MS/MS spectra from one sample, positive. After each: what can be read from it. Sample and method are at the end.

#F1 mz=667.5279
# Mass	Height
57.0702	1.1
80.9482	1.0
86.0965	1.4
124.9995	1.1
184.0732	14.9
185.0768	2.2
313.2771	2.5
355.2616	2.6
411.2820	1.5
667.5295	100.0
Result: Low-mass fragments fit 86.0965 C5H12N+, 57.0702 C4H9+. tR 16.4 min. Energy setting: 32.

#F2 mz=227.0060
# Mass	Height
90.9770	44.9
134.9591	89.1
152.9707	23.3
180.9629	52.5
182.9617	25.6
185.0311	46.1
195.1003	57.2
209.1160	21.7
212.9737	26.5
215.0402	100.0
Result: Probably not a sample metabolite as such: nickel adduct ion, NiC6H12NO3Na+. The spectrum may be mixed. tR 16.4 min. Energy setting: 32.

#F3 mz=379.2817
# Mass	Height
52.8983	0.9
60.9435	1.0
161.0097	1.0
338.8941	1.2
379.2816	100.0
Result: The ion is C21H40NaO4+. This ion alone may not settle the call. tR 16.5 min. Energy setting: 32.

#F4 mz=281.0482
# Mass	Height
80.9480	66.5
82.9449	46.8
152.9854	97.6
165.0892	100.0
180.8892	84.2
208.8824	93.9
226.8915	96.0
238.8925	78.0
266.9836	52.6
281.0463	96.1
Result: Likely inorganic or metal-containing ion. tR 16.5 min. Energy setting: 32.

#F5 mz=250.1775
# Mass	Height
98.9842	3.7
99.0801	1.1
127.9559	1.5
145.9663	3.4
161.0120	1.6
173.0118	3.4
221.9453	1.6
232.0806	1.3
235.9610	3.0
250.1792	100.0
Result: The ion is C13H25NNaO2+. This ion alone may not settle the call. tR 16.5 min. Energy setting: 32.

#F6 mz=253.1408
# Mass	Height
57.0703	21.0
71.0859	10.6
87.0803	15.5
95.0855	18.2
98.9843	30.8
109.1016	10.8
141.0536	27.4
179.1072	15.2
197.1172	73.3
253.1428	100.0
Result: Low-mass fragments fit 109.1016 C8H13+, 95.0855 C7H11+, 87.0803 C5H11O+, 71.0859 C5H11+, 57.0703 C4H9+. The spectrum may be mixed. tR 16.5 min. Energy setting: 32.

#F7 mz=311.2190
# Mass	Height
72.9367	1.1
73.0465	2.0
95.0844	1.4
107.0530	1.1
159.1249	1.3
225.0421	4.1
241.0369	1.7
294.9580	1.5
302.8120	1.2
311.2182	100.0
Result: Probably not a sample metabolite as such: magnesium adduct ion, MgC18H32ONa+. This scan alone may not settle the call. tR 16.5 min. Energy setting: 32.

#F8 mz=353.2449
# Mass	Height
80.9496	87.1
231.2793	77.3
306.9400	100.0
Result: The ion is C22H34NaO2+. This ion alone may not settle the call. tR 16.5 min. Energy setting: 32.

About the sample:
Instrument: Thermo Q Exactive HF-X Orbitrap
Study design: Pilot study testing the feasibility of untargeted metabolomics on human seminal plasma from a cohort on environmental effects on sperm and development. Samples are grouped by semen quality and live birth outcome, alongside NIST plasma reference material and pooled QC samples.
Run type: pooled QC
This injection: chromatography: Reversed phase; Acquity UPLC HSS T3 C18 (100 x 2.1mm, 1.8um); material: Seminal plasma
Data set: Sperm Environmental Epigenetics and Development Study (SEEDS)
